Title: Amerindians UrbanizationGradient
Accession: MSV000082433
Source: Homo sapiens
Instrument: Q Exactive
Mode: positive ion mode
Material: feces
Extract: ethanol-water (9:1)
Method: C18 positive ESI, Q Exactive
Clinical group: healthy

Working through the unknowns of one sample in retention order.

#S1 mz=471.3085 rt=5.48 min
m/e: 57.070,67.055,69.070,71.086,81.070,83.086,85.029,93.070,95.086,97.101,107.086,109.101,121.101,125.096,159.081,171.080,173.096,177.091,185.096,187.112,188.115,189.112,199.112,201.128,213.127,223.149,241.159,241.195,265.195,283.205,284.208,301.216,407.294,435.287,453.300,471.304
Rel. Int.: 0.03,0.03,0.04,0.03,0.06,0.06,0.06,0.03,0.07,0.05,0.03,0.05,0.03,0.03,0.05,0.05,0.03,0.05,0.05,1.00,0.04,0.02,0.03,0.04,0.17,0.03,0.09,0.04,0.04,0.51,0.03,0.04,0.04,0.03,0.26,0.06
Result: Likely formula C29H42O5 ([M+H]+, ion C29H43O5+). Likely class: Prenol lipids. Confidence 0.88.
Fragment ions: 453.300 = C29H41O4+ loss of H2O; 283.205 = C20H27O+; 265.195 = C20H25+; 241.195 = C18H25+; 241.159 = C17H21O+; 213.127 = C15H17O+; 201.128 = C14H17O+; 187.112 = C13H15O+; 185.096 = C13H13O+; 177.091 = C11H13O2+; 171.080 = C12H11O+; 159.081 = C11H11O+; 109.101 = C8H13+; 97.101 = C7H13+; 95.086 = C7H11+; 85.029 = C4H5O2+; 83.086 = C6H11+; 81.070 = C6H9+
Structure candidates for C29H42O5 [M+H]+, most likely first: 0.15 CC(C)c1ccc2c(c1)C(=O)CC1C(C)(COC(=O)CCCCCCCC(=O)O)CCCC21C (in silico); 0.85 not listed

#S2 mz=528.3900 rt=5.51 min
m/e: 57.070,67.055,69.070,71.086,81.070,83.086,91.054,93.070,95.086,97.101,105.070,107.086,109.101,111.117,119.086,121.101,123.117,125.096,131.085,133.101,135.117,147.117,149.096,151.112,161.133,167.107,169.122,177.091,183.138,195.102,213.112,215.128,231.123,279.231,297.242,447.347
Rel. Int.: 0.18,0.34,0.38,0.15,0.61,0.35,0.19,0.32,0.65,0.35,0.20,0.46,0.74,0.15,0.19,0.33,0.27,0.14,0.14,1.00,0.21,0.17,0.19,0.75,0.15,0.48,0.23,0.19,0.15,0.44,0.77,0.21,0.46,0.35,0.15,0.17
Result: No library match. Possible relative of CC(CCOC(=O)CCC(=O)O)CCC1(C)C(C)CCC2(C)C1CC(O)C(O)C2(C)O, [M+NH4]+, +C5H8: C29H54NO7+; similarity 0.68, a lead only. Formula candidates: C29H54NO7+, score 0.43. Small ions: 161.133 C12H17+, 147.117 C11H15+, 131.085 C10H11+, 123.117 C9H15+, 119.086 C9H11+, 111.117 C8H15+, 109.101 C8H13+, 107.086 C8H11+, 105.070 C8H9+, 97.101 C7H13+, 95.086 C7H11+, 93.070 C7H9+, 91.054 C7H7+, 83.086 C6H11+, 81.070 C6H9+, 71.086 C5H11+, 69.070 C5H9+, 67.055 C5H7+, 57.070 C4H9+. Often a marker: 91.054 (benzyl or tropylium); isomers are possible.

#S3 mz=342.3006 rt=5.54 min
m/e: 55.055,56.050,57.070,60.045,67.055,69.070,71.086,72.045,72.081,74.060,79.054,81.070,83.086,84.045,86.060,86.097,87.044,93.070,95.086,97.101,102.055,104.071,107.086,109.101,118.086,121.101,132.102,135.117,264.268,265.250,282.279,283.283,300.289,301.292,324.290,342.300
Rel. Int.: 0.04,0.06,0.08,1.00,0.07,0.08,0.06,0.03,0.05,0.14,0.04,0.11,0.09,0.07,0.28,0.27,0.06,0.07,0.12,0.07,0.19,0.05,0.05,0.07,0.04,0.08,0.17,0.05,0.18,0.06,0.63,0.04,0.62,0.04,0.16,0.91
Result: Likely the lipid Cer 20:0;O3 (C20H41NO4, [M+H-H2O]+). Confidence 0.71.
Fragment ions: 342.300 = precursor; 324.290 = C20H38NO2+ loss of H2O; 300.289 = C18H38NO2+ loss of C2H2O; 282.279 = C18H36NO+ loss of C2H4O2; 264.268 = C18H34N+ loss of C2H6O3; 132.102 = C6H14NO2+; 109.101 = C8H13+; 107.086 = C8H11+; 104.071 = C4H10NO2+; 102.055 = C4H8NO2+; 97.101 = C7H13+; 95.086 = C7H11+; 93.070 = C7H9+; 87.044 = C4H7O2+; 86.097 = C5H12N+; 86.060 = C4H8NO+; 84.045 = C4H6NO+; 83.086 = C6H11+; 81.070 = C6H9+; 79.054 = C6H7+; 74.060 = C3H8NO+; 72.081 = C4H10N+; 71.086 = C5H11+; 69.070 = C5H9+; 67.055 = C5H7+; 60.045 = C2H6NO+; 57.070 = C4H9+; 56.050 = C3H6N+

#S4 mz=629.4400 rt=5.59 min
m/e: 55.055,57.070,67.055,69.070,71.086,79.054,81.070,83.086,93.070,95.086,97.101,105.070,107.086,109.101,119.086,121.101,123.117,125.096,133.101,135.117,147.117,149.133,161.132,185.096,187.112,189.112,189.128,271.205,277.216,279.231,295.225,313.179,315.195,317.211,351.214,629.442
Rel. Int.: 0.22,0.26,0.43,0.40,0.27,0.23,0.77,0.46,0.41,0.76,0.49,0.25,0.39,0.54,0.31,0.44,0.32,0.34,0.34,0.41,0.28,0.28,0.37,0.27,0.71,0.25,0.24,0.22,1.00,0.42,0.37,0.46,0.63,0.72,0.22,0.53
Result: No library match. Formula candidates: C38H61O7+, score 0.42. Small ions: 161.132 C12H17+, 149.133 C11H17+, 147.117 C11H15+, 123.117 C9H15+, 119.086 C9H11+, 109.101 C8H13+, 107.086 C8H11+, 105.070 C8H9+, 97.101 C7H13+, 95.086 C7H11+, 93.070 C7H9+, 83.086 C6H11+, 81.070 C6H9+, 79.054 C6H7+, 71.086 C5H11+, 69.070 C5H9+, 67.055 C5H7+, 57.070 C4H9+, 55.055 C4H7+.

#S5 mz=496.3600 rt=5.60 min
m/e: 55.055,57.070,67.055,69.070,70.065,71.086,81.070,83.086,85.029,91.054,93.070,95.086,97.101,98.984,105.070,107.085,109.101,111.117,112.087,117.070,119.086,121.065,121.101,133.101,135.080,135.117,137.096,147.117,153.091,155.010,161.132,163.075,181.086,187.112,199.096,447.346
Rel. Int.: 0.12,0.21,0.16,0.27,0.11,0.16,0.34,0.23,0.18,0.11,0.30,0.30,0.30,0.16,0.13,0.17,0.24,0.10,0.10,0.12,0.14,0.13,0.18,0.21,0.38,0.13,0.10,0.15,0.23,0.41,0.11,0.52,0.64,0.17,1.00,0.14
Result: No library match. Formula candidates: C28H50NO6+, score 0.16. Small ions: 161.132 C12H17+, 147.117 C11H15+, 119.086 C9H11+, 117.070 C9H9+, 111.117 C8H15+, 109.101 C8H13+, 107.085 C8H11+, 105.070 C8H9+, 97.101 C7H13+, 95.086 C7H11+, 93.070 C7H9+, 91.054 C7H7+, 85.029 C4H5O2+, 83.086 C6H11+, 81.070 C6H9+, 71.086 C5H11+, 70.065 C4H8N+, 69.070 C5H9+, 67.055 C5H7+, 57.070 C4H9+, 55.055 C4H7+.

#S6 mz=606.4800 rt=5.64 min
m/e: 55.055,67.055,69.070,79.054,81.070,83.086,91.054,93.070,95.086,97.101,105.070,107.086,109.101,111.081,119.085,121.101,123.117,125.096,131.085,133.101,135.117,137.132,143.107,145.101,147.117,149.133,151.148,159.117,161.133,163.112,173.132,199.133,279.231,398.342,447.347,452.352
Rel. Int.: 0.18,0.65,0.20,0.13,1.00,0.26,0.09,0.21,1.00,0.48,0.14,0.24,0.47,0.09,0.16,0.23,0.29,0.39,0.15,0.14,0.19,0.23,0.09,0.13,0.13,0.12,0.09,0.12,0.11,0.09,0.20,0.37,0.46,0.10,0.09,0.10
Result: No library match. No confident formula. Small ions: 173.132 C13H17+, 161.133 C12H17+, 159.117 C12H15+, 151.148 C11H19+, 149.133 C11H17+, 147.117 C11H15+, 145.101 C11H13+, 137.132 C10H17+, 131.085 C10H11+, 123.117 C9H15+, 119.085 C9H11+, 109.101 C8H13+, 107.086 C8H11+, 105.070 C8H9+, 97.101 C7H13+, 95.086 C7H11+, 93.070 C7H9+, 91.054 C7H7+, 83.086 C6H11+, 81.070 C6H9+, 79.054 C6H7+, 69.070 C5H9+, 67.055 C5H7+, 55.055 C4H7+.

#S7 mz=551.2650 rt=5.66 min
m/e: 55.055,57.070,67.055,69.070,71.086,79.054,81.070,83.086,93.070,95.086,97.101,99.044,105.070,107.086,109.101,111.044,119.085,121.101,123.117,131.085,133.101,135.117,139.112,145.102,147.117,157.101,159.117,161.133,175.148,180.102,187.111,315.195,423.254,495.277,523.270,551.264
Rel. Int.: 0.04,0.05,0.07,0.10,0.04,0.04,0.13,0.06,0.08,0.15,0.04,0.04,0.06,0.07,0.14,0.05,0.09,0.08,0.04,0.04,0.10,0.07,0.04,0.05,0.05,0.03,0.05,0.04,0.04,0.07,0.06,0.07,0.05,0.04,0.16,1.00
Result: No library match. Formula candidates: C32H39O8+, score 0.20. Neutral losses: CO to 523.270. Small ions: 161.133 C12H17+, 159.117 C12H15+, 157.101 C12H13+, 147.117 C11H15+, 145.102 C11H13+, 131.085 C10H11+, 123.117 C9H15+, 119.085 C9H11+, 109.101 C8H13+, 107.086 C8H11+, 105.070 C8H9+, 97.101 C7H13+, 95.086 C7H11+, 93.070 C7H9+, 83.086 C6H11+, 81.070 C6H9+, 79.054 C6H7+, 71.086 C5H11+, 69.070 C5H9+, 67.055 C5H7+, 57.070 C4H9+, 55.055 C4H7+.

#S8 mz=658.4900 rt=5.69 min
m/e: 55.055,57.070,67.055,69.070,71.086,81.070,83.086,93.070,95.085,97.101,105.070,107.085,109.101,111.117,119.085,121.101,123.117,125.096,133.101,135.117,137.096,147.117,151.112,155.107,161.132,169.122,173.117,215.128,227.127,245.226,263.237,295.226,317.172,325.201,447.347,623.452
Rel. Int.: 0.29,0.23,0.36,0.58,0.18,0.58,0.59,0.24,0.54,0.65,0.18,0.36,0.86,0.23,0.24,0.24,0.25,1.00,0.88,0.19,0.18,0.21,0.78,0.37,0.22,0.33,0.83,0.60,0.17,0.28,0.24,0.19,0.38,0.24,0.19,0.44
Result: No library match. Formula candidates: C36H68NO9+, score 0.31. Neutral losses: H2O + NH3 to 623.452. Small ions: 161.132 C12H17+, 147.117 C11H15+, 123.117 C9H15+, 119.085 C9H11+, 111.117 C8H15+, 109.101 C8H13+, 107.085 C8H11+, 105.070 C8H9+, 97.101 C7H13+, 95.085 C7H11+, 93.070 C7H9+, 83.086 C6H11+, 81.070 C6H9+, 71.086 C5H11+, 69.070 C5H9+, 67.055 C5H7+, 57.070 C4H9+, 55.055 C4H7+.
